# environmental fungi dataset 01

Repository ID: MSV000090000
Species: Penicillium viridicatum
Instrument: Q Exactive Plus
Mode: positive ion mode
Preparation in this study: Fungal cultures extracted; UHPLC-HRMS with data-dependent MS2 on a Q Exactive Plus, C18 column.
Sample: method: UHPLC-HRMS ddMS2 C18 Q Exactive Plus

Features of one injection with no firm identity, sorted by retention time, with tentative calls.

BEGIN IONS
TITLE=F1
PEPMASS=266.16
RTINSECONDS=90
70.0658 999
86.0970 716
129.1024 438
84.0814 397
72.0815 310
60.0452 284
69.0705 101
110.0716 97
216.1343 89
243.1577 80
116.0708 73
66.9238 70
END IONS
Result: Small ions: 129.1024 C6H13N2O+, 116.0708 C5H10NO2+, 110.0716 C5H8N3+, 86.0970 C5H12N+, 84.0814 C5H10N+, 69.0705 C5H9+. Often a marker: 86.0970 (leucine or isoleucine immonium), 84.0814 (lysine or pipecolate immonium); isomers are possible. No confident formula. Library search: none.

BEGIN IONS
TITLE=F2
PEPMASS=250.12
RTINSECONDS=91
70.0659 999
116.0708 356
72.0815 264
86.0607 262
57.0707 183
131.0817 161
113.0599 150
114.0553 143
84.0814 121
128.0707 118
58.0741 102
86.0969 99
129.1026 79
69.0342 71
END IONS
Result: Small ions: 131.0817 C5H11N2O2+, 129.1026 C6H13N2O+, 128.0707 C6H10NO2+, 116.0708 C5H10NO2+, 114.0553 C5H8NO2+, 113.0599 C6H9O2+, 86.0969 C5H12N+, 86.0607 C4H8NO+, 84.0814 C5H10N+. No confident formula. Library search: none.

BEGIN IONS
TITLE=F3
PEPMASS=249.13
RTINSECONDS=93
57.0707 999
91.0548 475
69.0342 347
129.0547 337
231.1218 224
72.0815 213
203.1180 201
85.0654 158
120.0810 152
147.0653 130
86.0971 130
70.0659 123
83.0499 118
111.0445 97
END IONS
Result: Small ions: 91.0548 C7H7+, 85.0654 C5H9O+. Often a marker: 91.0548 (benzyl or tropylium); isomers are possible. No confident formula. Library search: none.

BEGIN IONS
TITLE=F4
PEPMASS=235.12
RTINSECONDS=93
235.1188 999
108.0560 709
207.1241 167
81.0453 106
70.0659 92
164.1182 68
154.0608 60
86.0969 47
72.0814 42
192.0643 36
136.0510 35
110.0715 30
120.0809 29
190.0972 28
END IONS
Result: Small ions: 164.1182 C9H14N3+, 108.0560 C5H6N3+, 86.0969 C5H12N+, 81.0453 C4H5N2+, 72.0814 C4H10N+. No confident formula. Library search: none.

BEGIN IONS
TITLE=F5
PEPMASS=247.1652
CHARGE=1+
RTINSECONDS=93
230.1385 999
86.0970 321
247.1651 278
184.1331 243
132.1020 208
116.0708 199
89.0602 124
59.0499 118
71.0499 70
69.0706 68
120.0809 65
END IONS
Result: Small ions: 132.1020 C6H14NO2+, 116.0708 C5H10NO2+, 89.0602 C4H9O2+, 86.0970 C5H12N+. Often a marker: 86.0970 (leucine or isoleucine immonium); isomers are possible. No confident formula. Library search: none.

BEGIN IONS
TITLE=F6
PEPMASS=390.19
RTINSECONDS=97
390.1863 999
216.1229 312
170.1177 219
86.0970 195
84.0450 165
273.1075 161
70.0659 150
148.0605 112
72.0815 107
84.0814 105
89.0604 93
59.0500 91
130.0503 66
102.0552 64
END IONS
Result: Small ions: 170.1177 C9H16NO2+, 148.0605 C5H10NO4+, 130.0503 C5H8NO3+, 102.0552 C4H8NO2+, 89.0604 C4H9O2+, 86.0970 C5H12N+, 84.0814 C5H10N+, 84.0450 C4H6NO+. Often a marker: 89.0604 (polyethylene glycol unit), 86.0970 (leucine or isoleucine immonium), 84.0814 (lysine or pipecolate immonium); isomers are possible. No confident formula. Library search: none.

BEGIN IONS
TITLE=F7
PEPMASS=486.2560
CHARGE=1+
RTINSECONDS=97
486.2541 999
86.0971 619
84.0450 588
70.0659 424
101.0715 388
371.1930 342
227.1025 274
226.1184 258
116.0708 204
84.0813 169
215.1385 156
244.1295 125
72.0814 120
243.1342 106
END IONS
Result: Small ions: 116.0708 C5H10NO2+, 101.0715 C4H9N2O+, 86.0971 C5H12N+, 84.0813 C5H10N+, 84.0450 C4H6NO+, 72.0814 C4H10N+. Often a marker: 86.0971 (leucine or isoleucine immonium), 84.0813 (lysine or pipecolate immonium), 84.0450 (glutamate or glutamine fragment); isomers are possible. No confident formula. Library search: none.

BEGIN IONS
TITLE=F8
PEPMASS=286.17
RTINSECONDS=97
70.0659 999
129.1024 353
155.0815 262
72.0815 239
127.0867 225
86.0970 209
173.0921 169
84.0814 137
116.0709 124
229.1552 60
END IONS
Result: Small ions: 129.1024 C6H13N2O+, 127.0867 C6H11N2O+, 86.0970 C5H12N+, 84.0814 C5H10N+. Often a marker: 86.0970 (leucine or isoleucine immonium); isomers are possible. No confident formula. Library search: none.

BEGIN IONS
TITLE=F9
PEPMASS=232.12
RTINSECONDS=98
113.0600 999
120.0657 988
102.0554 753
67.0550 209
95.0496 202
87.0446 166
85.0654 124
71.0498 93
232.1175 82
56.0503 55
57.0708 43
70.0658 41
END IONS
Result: Small ions: 120.0657 C4H10NO3+, 113.0600 C6H9O2+, 102.0554 C4H8NO2+, 95.0496 C6H7O+, 87.0446 C4H7O2+, 85.0654 C5H9O+. No confident formula. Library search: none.

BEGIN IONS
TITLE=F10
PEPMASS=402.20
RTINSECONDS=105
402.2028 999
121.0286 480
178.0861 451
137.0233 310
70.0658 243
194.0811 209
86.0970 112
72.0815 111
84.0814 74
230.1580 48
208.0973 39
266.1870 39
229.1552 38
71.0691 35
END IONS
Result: Small ions: 137.0233 C7H5O3+, 86.0970 C5H12N+, 84.0814 C5H10N+. Often a marker: 86.0970 (leucine or isoleucine immonium), 84.0814 (lysine or pipecolate immonium); isomers are possible. No confident formula. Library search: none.

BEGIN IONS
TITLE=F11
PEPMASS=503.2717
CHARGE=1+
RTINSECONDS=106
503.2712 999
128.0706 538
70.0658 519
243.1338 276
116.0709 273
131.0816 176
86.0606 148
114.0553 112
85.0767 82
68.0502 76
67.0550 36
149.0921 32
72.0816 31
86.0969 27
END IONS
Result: Small ions: 149.0921 C5H13N2O3+, 131.0816 C5H11N2O2+, 128.0706 C6H10NO2+, 116.0709 C5H10NO2+, 114.0553 C5H8NO2+, 86.0969 C5H12N+, 86.0606 C4H8NO+, 85.0767 C4H9N2+. No confident formula. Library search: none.

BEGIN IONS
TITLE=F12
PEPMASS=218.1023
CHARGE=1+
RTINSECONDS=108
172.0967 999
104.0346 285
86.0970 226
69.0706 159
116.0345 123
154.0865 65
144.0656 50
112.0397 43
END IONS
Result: Small ions: 154.0865 C8H12NO2+, 144.0656 C6H10NO3+, 116.0345 C4H6NO3+, 104.0346 C3H6NO3+, 86.0970 C5H12N+. Often a marker: 86.0970 (leucine or isoleucine immonium); isomers are possible. No confident formula. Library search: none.

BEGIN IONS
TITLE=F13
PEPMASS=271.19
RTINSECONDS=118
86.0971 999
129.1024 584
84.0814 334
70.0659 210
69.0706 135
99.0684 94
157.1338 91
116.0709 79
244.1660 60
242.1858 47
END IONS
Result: Small ions: 86.0971 C5H12N+, 84.0814 C5H10N+. Often a marker: 86.0971 (leucine or isoleucine immonium), 84.0814 (lysine or pipecolate immonium); isomers are possible. No confident formula. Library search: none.

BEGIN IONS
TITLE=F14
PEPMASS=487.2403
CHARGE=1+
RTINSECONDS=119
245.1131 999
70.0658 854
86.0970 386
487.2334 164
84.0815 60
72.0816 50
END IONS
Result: Small ions: 86.0970 C5H12N+, 84.0815 C5H10N+. Often a marker: 86.0970 (leucine or isoleucine immonium); isomers are possible. No confident formula. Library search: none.

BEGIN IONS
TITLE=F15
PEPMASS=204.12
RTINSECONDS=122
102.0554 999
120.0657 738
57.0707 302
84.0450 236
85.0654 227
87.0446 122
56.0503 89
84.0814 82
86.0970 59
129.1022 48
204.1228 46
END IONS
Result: No confident formula. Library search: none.

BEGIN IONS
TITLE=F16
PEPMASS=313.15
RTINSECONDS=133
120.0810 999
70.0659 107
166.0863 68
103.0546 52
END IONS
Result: Small ions: 120.0810 C8H10N+, 103.0546 C8H7+. Often a marker: 120.0810 (phenylalanine immonium); isomers are possible. No confident formula. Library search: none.

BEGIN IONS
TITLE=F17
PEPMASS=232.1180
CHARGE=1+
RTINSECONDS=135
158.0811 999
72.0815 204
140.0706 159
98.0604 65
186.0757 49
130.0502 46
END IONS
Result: Small ions: 158.0811 C7H12NO3+, 140.0706 C7H10NO2+, 98.0604 C5H8NO+. No confident formula. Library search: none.

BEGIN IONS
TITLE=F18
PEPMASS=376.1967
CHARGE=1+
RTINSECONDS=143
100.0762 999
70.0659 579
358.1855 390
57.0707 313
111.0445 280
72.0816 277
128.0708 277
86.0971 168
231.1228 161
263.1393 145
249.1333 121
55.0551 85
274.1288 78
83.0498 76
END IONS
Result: Small ions: 128.0708 C6H10NO2+, 111.0445 C6H7O2+, 100.0762 C5H10NO+, 86.0971 C5H12N+, 83.0498 C5H7O+. Often a marker: 86.0971 (leucine or isoleucine immonium); isomers are possible. No confident formula. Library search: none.

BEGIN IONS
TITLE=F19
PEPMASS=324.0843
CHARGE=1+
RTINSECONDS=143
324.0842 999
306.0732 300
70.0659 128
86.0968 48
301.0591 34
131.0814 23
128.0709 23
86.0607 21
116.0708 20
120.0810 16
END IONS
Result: Small ions: 131.0814 C5H11N2O2+, 128.0709 C6H10NO2+, 120.0810 C8H10N+, 116.0708 C5H10NO2+, 86.0968 C5H12N+, 86.0607 C4H8NO+. Often a marker: 86.0968 (leucine or isoleucine immonium); isomers are possible. No confident formula. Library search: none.

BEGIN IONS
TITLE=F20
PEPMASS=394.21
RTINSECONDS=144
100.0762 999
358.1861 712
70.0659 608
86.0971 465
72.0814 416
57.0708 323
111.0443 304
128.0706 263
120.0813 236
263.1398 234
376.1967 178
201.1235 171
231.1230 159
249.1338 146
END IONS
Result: Small ions: 128.0706 C6H10NO2+, 120.0813 C8H10N+, 111.0443 C6H7O2+, 100.0762 C5H10NO+, 86.0971 C5H12N+, 72.0814 C4H10N+. Often a marker: 120.0813 (phenylalanine immonium), 86.0971 (leucine or isoleucine immonium); isomers are possible. No confident formula. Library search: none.

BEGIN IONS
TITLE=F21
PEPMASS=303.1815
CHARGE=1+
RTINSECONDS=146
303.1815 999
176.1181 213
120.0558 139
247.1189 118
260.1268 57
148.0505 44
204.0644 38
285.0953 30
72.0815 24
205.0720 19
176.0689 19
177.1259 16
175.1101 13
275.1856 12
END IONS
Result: Small ions: 148.0505 C7H6N3O+, 120.0558 C6H6N3+. No confident formula. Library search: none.

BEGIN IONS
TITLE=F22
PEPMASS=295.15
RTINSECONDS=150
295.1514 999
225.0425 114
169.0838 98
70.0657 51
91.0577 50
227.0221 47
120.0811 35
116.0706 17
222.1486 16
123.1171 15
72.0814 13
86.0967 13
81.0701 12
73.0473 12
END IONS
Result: Small ions: 123.1171 C9H15+, 116.0706 C5H10NO2+, 86.0967 C5H12N+, 81.0701 C6H9+, 72.0814 C4H10N+, 70.0657 C4H8N+. Often a marker: 70.0657 (proline immonium); isomers are possible. No confident formula. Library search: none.

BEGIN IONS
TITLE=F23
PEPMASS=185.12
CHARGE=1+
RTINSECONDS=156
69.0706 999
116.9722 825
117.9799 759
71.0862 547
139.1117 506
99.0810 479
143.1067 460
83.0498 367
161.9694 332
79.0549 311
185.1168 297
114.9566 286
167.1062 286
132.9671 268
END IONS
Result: No confident formula. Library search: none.

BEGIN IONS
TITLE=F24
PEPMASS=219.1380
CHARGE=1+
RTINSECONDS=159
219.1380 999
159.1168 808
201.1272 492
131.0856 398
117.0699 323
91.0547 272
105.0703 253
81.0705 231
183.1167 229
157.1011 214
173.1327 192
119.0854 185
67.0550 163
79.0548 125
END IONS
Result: Small ions: 173.1327 C13H17+, 159.1168 C12H15+, 157.1011 C12H13+, 131.0856 C10H11+, 119.0854 C9H11+, 117.0699 C9H9+, 105.0703 C8H9+, 91.0547 C7H7+, 81.0705 C6H9+, 79.0548 C6H7+. Often a marker: 91.0547 (benzyl or tropylium); isomers are possible. No confident formula. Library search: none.

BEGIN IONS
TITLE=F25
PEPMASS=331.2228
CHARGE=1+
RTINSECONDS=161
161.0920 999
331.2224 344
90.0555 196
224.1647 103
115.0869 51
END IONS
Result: Small ions: 115.0869 C5H11N2O+, 90.0555 C3H8NO2+. No confident formula. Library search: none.

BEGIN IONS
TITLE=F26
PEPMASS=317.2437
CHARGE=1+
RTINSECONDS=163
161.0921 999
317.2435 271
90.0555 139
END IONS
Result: Small ions: 161.0921 C6H13N2O3+, 90.0555 C3H8NO2+. No confident formula. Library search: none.

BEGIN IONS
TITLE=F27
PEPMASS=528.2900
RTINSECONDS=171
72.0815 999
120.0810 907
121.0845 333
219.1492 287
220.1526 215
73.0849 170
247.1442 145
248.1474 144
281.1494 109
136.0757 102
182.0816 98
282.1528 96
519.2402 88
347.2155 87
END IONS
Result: Best ion formula, uncertain: C28H39N4O6+. The selected precursor is its M+1 isotope peak.

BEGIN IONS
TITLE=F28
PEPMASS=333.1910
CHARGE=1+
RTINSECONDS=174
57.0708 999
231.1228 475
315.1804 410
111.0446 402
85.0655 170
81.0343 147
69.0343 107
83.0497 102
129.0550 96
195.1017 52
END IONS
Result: Small ions: 129.0550 C6H9O3+, 111.0446 C6H7O2+, 85.0655 C5H9O+, 83.0497 C5H7O+. No confident formula. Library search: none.

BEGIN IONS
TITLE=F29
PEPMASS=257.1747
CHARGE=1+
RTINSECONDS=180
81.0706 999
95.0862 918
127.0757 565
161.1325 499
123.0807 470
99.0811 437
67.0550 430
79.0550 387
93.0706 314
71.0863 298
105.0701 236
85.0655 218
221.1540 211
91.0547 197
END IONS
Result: Small ions: 127.0757 C7H11O2+, 123.0807 C8H11O+, 99.0811 C6H11O+, 95.0862 C7H11+, 85.0655 C5H9O+. No confident formula. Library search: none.
